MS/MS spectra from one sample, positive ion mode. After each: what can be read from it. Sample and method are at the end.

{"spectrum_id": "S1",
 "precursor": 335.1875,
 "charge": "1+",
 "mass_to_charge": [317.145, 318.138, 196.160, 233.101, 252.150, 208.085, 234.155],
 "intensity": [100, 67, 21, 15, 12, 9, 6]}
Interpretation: Ion formula C19H28ClN2O+; adduct and structure open. This scan alone may not settle the call. Some main peaks are unassigned, so the spectrum may be mixed. Eluted at 573 s.

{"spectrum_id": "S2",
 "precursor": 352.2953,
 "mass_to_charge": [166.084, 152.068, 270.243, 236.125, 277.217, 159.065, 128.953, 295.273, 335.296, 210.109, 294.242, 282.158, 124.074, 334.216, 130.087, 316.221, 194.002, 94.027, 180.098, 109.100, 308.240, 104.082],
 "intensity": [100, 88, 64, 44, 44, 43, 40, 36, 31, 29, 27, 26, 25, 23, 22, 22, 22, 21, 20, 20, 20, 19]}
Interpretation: Small ions: 130.087 C6H12NO2+, 104.082 C3H10N3O+. Eluted at 581 s.

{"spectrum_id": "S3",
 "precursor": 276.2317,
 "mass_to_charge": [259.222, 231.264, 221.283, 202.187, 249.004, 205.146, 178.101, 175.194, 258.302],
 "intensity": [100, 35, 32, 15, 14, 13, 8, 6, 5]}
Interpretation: Ion formula C18H30NO+; adduct and structure open. This scan alone may not settle the call. Some main peaks are unassigned, so the spectrum may be mixed. Eluted at 586 s.

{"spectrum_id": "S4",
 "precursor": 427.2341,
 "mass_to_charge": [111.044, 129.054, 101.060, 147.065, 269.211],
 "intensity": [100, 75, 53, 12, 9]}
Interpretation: Small ions: 129.054 C6H9O3+, 111.044 C6H7O2+, 101.060 C5H9O2+. Ranked ion formulas (unconfirmed): C19H41O6P2+ 0.14. Eluted at 595 s.

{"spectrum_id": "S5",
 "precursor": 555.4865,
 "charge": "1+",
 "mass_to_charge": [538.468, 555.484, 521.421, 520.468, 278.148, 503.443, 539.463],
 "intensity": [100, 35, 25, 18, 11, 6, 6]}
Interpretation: Ion formula probably C36H63N2O2+. This scan alone may not settle the call. Eluted at 602 s.

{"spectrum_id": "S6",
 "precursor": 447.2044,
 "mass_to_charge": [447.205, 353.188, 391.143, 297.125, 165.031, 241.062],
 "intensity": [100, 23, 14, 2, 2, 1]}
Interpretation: Precursor loses C4H8 to 391.143. Ranked ion formulas (unconfirmed): C21H37O6P2+ 0.41. Eluted at 604 s.

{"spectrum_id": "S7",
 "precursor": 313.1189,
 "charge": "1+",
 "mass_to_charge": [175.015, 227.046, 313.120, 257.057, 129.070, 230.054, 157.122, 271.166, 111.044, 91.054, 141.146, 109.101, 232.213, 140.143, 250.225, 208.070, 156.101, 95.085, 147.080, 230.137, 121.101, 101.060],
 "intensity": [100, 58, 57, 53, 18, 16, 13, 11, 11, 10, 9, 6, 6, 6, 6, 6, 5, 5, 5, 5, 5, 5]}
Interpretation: Precursor loses C4H8 to 257.057. Small ions: 129.070 C10H9+, 111.044 C6H7O2+, 109.101 C8H13+, 95.085 C7H11+, 91.054 C7H7+. Ranked ion formulas (unconfirmed): C15H22O5P+ 0.37. Eluted at 606 s.

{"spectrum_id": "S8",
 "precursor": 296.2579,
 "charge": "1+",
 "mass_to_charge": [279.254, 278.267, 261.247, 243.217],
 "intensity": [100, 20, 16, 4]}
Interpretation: Ion formula probably C18H34NO2+. Another ion of the same compound would help confirm this. Eluted at 610 s.

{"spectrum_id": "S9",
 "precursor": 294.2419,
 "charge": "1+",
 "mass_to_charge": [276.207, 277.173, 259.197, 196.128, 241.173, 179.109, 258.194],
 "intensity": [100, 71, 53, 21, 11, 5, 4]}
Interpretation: Ion formula C18H32NO2+; adduct and structure open. This scan alone may not settle the call. Some main peaks are unassigned, so the spectrum may be mixed. Eluted at 618 s.

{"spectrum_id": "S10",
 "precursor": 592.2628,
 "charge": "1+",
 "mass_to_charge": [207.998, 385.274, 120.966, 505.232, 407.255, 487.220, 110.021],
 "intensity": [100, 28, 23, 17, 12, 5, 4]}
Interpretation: Likely the lipid LPS 22:6 (C28H44NO9P, [M+Na]+). Eluted at 620 s.
Annotated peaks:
  505.232 C25H39NaO7P+ (C3H5NO2 lost)
  385.274 C25H37O3+
  207.998 C3H8NNaO6P+
  110.021 C3H5NNaO2+

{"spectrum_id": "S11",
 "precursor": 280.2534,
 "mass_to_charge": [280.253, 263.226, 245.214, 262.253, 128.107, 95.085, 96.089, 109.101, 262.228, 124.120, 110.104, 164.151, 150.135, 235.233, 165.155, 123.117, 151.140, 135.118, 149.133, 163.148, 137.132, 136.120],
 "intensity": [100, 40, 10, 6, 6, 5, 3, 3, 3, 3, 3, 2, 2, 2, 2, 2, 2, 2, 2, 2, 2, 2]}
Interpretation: Unassigned. Eluted at 625 s.

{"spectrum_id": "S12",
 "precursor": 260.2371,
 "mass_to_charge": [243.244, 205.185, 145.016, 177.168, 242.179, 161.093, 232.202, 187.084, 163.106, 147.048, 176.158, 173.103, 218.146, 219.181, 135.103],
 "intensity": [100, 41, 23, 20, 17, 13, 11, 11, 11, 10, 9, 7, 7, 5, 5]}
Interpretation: Ion formula C18H30N+; adduct and structure open. This scan alone may not settle the call. Some main peaks are unassigned, so the spectrum may be mixed. Eluted at 630 s.

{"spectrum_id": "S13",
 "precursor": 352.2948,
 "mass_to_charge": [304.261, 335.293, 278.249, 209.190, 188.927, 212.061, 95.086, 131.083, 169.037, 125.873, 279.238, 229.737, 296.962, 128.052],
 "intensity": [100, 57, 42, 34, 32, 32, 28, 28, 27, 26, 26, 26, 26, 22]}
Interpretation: Ion formula probably C20H38N3O2+. This scan alone may not settle the call. Eluted at 641 s.

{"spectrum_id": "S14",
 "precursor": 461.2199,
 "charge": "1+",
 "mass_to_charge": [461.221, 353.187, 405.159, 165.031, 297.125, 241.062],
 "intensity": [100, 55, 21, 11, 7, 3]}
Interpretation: Precursor loses C4H8 to 405.159. Ranked ion formulas (unconfirmed): C22H39O6P2+ 0.41. Eluted at 645 s.

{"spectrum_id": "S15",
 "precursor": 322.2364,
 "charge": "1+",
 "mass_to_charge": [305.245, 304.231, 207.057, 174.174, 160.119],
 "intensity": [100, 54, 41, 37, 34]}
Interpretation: Ion formula probably C19H32NO3+. Eluted at 659 s.

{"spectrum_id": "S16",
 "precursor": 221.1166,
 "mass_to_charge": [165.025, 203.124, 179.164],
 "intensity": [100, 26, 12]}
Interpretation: Ion formula C13H17O3+; adduct and structure open. This scan alone may not settle the call. Some main peaks are unassigned, so the spectrum may be mixed. Eluted at 661 s.

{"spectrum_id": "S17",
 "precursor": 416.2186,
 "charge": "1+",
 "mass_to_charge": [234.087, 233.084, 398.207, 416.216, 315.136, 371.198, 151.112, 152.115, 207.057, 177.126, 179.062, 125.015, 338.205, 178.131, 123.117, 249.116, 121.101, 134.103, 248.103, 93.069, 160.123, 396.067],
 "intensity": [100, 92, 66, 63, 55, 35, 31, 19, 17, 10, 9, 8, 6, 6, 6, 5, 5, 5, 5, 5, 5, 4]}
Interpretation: Precursor loses CH3NO to 371.198. Small ions: 151.112 C10H15O+, 123.117 C9H15+, 121.101 C9H13+. Eluted at 671 s.

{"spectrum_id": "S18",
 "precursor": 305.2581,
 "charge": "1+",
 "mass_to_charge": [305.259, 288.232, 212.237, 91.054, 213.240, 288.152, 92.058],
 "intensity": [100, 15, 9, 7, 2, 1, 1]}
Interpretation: Ion formula C19H33N2O+; adduct and structure open. This scan alone may not settle the call. Eluted at 672 s.
Annotated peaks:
  305.259 precursor
  288.232 C19H30NO+ (NH3 lost)
  212.237 C14H30N+ (C5H3NO lost)
  91.054 C7H7+

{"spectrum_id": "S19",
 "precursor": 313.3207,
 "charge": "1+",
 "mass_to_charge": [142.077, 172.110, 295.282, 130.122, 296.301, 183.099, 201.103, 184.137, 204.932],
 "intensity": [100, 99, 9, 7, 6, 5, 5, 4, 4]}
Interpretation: Ion formula C19H41N2O+; adduct and structure open. This scan alone may not settle the call. Eluted at 676 s.

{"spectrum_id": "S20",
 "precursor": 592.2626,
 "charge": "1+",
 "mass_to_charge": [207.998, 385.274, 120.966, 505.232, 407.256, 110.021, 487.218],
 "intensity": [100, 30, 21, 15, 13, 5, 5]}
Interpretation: Likely the lipid LPS 22:6 (C28H44NO9P, [M+Na]+). Eluted at 685 s.
Annotated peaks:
  505.232 C25H39NaO7P+ (C3H5NO2 lost)
  385.274 C25H37O3+
  207.998 C3H8NNaO6P+
  110.021 C3H5NNaO2+

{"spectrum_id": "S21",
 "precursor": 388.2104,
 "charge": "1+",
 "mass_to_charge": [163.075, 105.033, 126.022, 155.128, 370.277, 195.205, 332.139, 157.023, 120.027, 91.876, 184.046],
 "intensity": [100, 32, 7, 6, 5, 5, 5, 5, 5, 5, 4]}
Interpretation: Ion formula C22H30NO5+; adduct and structure open. This scan alone may not settle the call. Eluted at 687 s.
Annotated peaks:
  163.075 C10H11O2+
  105.033 C7H5O+

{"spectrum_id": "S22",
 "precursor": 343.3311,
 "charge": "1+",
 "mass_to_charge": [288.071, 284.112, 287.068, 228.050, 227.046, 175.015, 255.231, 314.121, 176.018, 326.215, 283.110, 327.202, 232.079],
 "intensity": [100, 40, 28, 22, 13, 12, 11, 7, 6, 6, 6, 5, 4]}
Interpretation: Ion formula probably C20H43N2O2+. This scan alone may not settle the call. Some main peaks are unassigned, so the spectrum may be mixed. Eluted at 694 s.

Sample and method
Organism or sample type: Mus musculus
Instrument: LTQ Orbitrap Velos
Study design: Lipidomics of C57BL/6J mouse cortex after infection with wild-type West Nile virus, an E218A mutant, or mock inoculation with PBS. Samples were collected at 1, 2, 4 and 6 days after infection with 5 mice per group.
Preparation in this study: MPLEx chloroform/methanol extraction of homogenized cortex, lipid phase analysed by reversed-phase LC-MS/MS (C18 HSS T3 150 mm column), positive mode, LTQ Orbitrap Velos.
This injection: treatment: West Nile virus E218A mutant; extract: MPLEx chloroform/methanol, lipid phase; method: LC-MS/MS lipidomics, positive mode, C18 150 mm; time: 2 days; strain: C57BL/6J; material: brain cortex
Data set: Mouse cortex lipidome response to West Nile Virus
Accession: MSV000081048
